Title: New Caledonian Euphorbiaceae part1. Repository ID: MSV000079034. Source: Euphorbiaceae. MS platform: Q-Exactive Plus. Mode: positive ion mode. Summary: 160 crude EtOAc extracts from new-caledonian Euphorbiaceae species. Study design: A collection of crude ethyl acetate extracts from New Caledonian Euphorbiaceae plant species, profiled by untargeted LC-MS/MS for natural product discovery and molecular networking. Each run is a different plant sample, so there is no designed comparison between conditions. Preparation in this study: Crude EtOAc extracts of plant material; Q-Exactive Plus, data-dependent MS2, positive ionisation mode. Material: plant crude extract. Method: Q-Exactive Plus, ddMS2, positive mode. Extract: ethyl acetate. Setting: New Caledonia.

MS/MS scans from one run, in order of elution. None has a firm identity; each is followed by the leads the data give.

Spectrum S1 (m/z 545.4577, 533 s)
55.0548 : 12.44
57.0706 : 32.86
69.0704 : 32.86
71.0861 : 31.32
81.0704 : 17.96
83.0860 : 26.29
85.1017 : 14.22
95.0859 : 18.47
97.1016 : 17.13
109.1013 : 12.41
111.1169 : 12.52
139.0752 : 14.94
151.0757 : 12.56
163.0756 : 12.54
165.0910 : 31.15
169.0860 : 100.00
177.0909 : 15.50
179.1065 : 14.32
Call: Fragments with one fitting formula: 111.1169 C8H15+, 109.1013 C8H13+, 97.1016 C7H13+, 95.0859 C7H11+, 85.1017 C6H13+, 83.0860 C6H11+, 81.0704 C6H9+, 71.0861 C5H11+, 69.0704 C5H9+, 57.0706 C4H9+, 55.0548 C4H7+.

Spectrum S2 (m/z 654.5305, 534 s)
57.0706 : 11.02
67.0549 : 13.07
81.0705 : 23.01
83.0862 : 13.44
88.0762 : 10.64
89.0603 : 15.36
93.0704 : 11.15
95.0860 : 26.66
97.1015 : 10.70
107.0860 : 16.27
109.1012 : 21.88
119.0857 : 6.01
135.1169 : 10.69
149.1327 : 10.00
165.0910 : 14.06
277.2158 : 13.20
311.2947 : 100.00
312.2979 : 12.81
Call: Fragments with one fitting formula: 149.1327 C11H17+, 135.1169 C10H15+, 119.0857 C9H11+, 109.1012 C8H13+, 107.0860 C8H11+, 97.1015 C7H13+, 95.0860 C7H11+, 93.0704 C7H9+, 89.0603 C4H9O2+, 88.0762 C4H10NO+, 83.0862 C6H11+, 81.0705 C6H9+, 67.0549 C5H7+, 57.0706 C4H9+. Commonly read as 89.0603 (polyethylene glycol unit), though other structures fit.

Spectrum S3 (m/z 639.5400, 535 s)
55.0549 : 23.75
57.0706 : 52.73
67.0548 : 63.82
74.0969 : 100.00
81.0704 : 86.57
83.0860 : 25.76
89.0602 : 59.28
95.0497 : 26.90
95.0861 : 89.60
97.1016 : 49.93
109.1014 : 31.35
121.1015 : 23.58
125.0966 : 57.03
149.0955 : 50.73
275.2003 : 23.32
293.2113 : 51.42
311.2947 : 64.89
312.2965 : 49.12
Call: Fragments with one fitting formula: 125.0966 C8H13O+, 121.1015 C9H13+, 109.1014 C8H13+, 97.1016 C7H13+, 95.0861 C7H11+, 95.0497 C6H7O+, 89.0602 C4H9O2+, 83.0860 C6H11+, 81.0704 C6H9+, 74.0969 C4H12N+, 67.0548 C5H7+, 57.0706 C4H9+, 55.0549 C4H7+. Commonly read as 89.0602 (polyethylene glycol unit), though other structures fit.

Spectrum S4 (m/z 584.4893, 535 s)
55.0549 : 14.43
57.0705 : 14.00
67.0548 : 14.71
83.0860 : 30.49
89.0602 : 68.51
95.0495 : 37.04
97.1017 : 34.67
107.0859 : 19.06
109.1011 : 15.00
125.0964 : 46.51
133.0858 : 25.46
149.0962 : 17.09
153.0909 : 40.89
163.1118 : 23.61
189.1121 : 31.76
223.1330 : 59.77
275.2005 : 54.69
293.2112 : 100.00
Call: Fragments with one fitting formula: 109.1011 C8H13+, 107.0859 C8H11+, 97.1017 C7H13+, 95.0495 C6H7O+, 89.0602 C4H9O2+, 83.0860 C6H11+, 67.0548 C5H7+, 57.0705 C4H9+, 55.0549 C4H7+. Commonly read as 89.0602 (polyethylene glycol unit), though other structures fit.

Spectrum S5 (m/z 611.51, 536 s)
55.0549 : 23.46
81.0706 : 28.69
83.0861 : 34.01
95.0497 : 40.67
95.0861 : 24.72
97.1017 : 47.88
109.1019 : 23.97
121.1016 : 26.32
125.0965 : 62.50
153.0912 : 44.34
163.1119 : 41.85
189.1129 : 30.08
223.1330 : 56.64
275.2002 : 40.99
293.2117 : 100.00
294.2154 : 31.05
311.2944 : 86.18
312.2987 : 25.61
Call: Fragments with one fitting formula: 125.0965 C8H13O+, 121.1016 C9H13+, 109.1019 C8H13+, 97.1017 C7H13+, 95.0861 C7H11+, 95.0497 C6H7O+, 83.0861 C6H11+, 81.0706 C6H9+, 55.0549 C4H7+.

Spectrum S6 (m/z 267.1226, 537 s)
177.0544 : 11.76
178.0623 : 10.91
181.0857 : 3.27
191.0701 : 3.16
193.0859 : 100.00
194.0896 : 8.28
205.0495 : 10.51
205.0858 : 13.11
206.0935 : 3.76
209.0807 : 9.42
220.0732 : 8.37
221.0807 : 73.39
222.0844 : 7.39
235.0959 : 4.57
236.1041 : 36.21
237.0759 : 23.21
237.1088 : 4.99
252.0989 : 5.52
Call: No confident match or formula.

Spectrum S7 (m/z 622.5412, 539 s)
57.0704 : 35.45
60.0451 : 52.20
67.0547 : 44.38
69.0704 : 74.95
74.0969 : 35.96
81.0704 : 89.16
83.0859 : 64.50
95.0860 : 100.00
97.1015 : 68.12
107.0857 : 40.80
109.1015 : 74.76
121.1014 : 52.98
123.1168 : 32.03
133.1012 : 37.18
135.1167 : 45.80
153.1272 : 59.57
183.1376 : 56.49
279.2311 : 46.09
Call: Fragments with one fitting formula: 135.1167 C10H15+, 133.1012 C10H13+, 123.1168 C9H15+, 121.1014 C9H13+, 109.1015 C8H13+, 107.0857 C8H11+, 97.1015 C7H13+, 95.0860 C7H11+, 83.0859 C6H11+, 81.0704 C6H9+, 74.0969 C4H12N+, 69.0704 C5H9+, 67.0547 C5H7+, 60.0451 C2H6NO+, 57.0704 C4H9+.

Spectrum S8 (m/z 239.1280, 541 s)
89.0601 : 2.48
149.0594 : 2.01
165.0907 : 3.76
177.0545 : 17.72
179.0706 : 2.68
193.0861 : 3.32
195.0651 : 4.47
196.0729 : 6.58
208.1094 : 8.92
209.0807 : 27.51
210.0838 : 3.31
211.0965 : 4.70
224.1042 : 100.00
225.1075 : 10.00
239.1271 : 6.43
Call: Not annotated.

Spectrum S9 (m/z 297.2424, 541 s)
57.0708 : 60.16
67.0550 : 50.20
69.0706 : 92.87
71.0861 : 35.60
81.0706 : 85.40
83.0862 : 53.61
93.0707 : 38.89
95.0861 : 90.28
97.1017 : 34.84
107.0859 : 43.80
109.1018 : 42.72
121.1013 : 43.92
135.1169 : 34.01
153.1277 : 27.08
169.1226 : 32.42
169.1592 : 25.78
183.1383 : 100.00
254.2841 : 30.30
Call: Fragments with one fitting formula: 169.1592 C11H21O+, 135.1169 C10H15+, 121.1013 C9H13+, 109.1018 C8H13+, 107.0859 C8H11+, 97.1017 C7H13+, 95.0861 C7H11+, 93.0707 C7H9+, 83.0862 C6H11+, 81.0706 C6H9+, 71.0861 C5H11+, 69.0706 C5H9+, 67.0550 C5H7+, 57.0708 C4H9+.

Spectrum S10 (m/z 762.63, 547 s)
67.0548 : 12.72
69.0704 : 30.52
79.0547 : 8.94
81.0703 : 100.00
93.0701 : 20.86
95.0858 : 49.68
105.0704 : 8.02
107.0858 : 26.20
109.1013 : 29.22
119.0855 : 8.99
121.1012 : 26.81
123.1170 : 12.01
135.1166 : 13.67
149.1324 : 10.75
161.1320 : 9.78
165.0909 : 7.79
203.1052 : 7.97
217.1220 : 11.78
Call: Fragments with one fitting formula: 161.1320 C12H17+, 149.1324 C11H17+, 135.1166 C10H15+, 123.1170 C9H15+, 121.1012 C9H13+, 119.0855 C9H11+, 109.1013 C8H13+, 107.0858 C8H11+, 105.0704 C8H9+, 95.0858 C7H11+, 93.0701 C7H9+, 81.0703 C6H9+, 79.0547 C6H7+, 69.0704 C5H9+, 67.0548 C5H7+.

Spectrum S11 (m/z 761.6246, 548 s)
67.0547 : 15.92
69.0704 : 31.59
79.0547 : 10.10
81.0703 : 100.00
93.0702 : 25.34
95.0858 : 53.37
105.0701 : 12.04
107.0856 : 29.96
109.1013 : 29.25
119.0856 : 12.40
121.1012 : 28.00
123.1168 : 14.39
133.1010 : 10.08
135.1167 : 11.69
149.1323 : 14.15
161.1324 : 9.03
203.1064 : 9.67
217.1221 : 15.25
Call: Fragments with one fitting formula: 161.1324 C12H17+, 149.1323 C11H17+, 135.1167 C10H15+, 133.1010 C10H13+, 123.1168 C9H15+, 121.1012 C9H13+, 119.0856 C9H11+, 109.1013 C8H13+, 107.0856 C8H11+, 105.0701 C8H9+, 95.0858 C7H11+, 93.0702 C7H9+, 81.0703 C6H9+, 79.0547 C6H7+, 69.0704 C5H9+, 67.0547 C5H7+.

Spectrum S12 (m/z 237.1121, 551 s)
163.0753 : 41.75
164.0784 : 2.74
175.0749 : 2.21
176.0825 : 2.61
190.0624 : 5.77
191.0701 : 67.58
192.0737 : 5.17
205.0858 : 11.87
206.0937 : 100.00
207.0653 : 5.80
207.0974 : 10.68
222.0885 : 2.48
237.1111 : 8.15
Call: Unknown.

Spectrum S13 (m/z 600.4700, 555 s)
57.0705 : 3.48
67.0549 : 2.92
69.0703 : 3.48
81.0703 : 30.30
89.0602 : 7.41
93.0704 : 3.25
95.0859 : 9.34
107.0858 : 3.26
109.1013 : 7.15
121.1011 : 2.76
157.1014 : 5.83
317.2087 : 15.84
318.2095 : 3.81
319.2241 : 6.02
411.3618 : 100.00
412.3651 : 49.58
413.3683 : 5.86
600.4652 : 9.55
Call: Likely formula C38H62O5 ([M+H]+, ion C38H63O5+). What was isolated is the M+1 isotope of that ion. (p = 0.71)

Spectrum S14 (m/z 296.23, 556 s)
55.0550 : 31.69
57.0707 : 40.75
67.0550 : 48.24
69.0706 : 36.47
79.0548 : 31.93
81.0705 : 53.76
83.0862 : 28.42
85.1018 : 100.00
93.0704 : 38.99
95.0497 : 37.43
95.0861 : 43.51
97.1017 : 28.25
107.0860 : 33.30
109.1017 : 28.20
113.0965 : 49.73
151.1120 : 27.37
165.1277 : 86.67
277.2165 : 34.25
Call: Tentative composition C18H31O3+. What was isolated is the M+1 isotope of that ion. (p = 0.89)

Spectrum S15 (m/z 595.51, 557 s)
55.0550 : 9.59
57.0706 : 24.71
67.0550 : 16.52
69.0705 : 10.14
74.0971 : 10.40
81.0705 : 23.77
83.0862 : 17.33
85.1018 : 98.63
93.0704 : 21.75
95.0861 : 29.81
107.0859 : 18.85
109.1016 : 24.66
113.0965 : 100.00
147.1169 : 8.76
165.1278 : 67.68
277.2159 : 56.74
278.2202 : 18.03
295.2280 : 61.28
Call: Fragments with one fitting formula: 147.1169 C11H15+, 113.0965 C7H13O+, 109.1016 C8H13+, 107.0859 C8H11+, 95.0861 C7H11+, 93.0704 C7H9+, 85.1018 C6H13+, 83.0862 C6H11+, 81.0705 C6H9+, 74.0971 C4H12N+, 69.0705 C5H9+, 67.0550 C5H7+, 57.0706 C4H9+, 55.0550 C4H7+.

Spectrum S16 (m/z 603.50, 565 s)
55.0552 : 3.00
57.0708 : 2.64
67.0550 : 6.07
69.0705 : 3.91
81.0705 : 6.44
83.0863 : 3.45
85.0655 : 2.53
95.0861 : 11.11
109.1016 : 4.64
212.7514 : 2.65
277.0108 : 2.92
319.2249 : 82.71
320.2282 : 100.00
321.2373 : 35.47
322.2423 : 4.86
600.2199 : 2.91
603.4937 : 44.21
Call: Fragments with one fitting formula: 95.0861 C7H11+, 81.0705 C6H9+, 67.0550 C5H7+.

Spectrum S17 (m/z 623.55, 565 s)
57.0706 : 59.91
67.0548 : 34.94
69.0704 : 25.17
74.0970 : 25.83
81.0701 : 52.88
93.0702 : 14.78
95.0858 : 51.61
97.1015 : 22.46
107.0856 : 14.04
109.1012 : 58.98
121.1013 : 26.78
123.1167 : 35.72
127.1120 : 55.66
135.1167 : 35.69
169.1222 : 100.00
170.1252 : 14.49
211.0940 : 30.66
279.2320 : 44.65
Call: Fragments with one fitting formula: 135.1167 C10H15+, 123.1167 C9H15+, 121.1013 C9H13+, 109.1012 C8H13+, 107.0856 C8H11+, 97.1015 C7H13+, 95.0858 C7H11+, 93.0702 C7H9+, 81.0701 C6H9+, 74.0970 C4H12N+, 69.0704 C5H9+, 67.0548 C5H7+, 57.0706 C4H9+.

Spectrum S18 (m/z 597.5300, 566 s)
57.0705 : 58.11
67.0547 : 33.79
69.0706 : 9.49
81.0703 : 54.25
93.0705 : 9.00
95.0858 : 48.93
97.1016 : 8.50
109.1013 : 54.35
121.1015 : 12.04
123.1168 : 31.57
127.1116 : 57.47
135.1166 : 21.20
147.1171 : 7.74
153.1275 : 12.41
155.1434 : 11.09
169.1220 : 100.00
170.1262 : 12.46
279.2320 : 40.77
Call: Fragments with one fitting formula: 147.1171 C11H15+, 135.1166 C10H15+, 123.1168 C9H15+, 121.1015 C9H13+, 109.1013 C8H13+, 97.1016 C7H13+, 95.0858 C7H11+, 93.0705 C7H9+, 81.0703 C6H9+, 69.0706 C5H9+, 67.0547 C5H7+, 57.0705 C4H9+.

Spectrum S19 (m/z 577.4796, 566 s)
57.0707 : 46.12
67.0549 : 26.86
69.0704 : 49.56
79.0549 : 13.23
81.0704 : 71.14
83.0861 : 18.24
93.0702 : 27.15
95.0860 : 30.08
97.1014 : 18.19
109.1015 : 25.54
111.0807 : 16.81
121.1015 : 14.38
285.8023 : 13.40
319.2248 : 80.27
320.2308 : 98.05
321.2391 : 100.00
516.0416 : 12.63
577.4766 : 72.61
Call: Fragments with one fitting formula: 121.1015 C9H13+, 109.1015 C8H13+, 97.1014 C7H13+, 95.0860 C7H11+, 93.0702 C7H9+, 83.0861 C6H11+, 81.0704 C6H9+, 79.0549 C6H7+, 69.0704 C5H9+, 67.0549 C5H7+, 57.0707 C4H9+.

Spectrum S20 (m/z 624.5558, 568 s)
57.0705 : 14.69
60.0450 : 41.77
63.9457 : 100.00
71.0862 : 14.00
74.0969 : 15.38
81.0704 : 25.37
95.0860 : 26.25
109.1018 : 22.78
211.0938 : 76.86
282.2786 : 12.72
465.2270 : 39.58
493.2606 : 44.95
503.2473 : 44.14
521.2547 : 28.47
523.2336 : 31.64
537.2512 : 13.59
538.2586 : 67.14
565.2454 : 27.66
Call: Fragments with one fitting formula: 109.1018 C8H13+, 95.0860 C7H11+, 81.0704 C6H9+, 74.0969 C4H12N+, 71.0862 C5H11+, 60.0450 C2H6NO+, 57.0705 C4H9+.

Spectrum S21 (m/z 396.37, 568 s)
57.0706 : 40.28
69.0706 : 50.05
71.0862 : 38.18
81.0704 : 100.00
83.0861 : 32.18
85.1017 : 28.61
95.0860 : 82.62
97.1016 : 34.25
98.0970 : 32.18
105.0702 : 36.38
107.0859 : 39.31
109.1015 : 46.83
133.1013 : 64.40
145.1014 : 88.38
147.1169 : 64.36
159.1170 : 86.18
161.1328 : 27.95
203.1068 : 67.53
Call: Fragments with one fitting formula: 161.1328 C12H17+, 159.1170 C12H15+, 147.1169 C11H15+, 145.1014 C11H13+, 133.1013 C10H13+, 109.1015 C8H13+, 107.0859 C8H11+, 105.0702 C8H9+, 98.0970 C6H12N+, 97.1016 C7H13+, 95.0860 C7H11+, 85.1017 C6H13+, 83.0861 C6H11+, 81.0704 C6H9+, 71.0862 C5H11+, 69.0706 C5H9+, 57.0706 C4H9+.

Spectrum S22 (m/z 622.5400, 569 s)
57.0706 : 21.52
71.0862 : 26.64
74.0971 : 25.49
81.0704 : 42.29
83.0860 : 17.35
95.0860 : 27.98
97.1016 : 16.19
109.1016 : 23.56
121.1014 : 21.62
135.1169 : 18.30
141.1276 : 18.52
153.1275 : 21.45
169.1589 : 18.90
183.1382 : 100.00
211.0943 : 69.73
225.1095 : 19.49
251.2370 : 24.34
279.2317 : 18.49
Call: Fragments with one fitting formula: 135.1169 C10H15+, 121.1014 C9H13+, 109.1016 C8H13+, 97.1016 C7H13+, 95.0860 C7H11+, 83.0860 C6H11+, 81.0704 C6H9+, 74.0971 C4H12N+, 71.0862 C5H11+, 57.0706 C4H9+.

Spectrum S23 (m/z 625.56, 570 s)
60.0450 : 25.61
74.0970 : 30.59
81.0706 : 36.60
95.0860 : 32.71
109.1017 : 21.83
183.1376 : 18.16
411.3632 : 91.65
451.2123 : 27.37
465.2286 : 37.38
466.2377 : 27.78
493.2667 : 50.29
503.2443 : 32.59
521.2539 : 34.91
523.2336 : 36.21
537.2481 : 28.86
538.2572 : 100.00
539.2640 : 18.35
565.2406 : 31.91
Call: Fragments with one fitting formula: 109.1017 C8H13+, 95.0860 C7H11+, 81.0706 C6H9+, 74.0970 C4H12N+, 60.0450 C2H6NO+.

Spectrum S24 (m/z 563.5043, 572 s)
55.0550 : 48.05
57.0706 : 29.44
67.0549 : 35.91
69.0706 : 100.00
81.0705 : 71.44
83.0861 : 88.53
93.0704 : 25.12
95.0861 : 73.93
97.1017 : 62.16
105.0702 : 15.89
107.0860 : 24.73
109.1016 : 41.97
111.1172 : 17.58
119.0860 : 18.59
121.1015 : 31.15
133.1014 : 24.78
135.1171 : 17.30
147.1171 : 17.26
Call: Fragments with one fitting formula: 147.1171 C11H15+, 135.1171 C10H15+, 133.1014 C10H13+, 121.1015 C9H13+, 119.0860 C9H11+, 111.1172 C8H15+, 109.1016 C8H13+, 107.0860 C8H11+, 105.0702 C8H9+, 97.1017 C7H13+, 95.0861 C7H11+, 93.0704 C7H9+, 83.0861 C6H11+, 81.0705 C6H9+, 69.0706 C5H9+, 67.0549 C5H7+, 57.0706 C4H9+, 55.0550 C4H7+.

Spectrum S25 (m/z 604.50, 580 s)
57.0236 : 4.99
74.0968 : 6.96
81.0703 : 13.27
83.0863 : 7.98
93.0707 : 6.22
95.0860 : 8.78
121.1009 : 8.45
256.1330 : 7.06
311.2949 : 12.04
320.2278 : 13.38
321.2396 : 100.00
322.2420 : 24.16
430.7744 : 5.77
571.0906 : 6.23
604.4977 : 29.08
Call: Fragments with one fitting formula: 121.1009 C9H13+, 95.0860 C7H11+, 93.0707 C7H9+, 83.0863 C6H11+, 81.0703 C6H9+, 74.0968 C4H12N+.
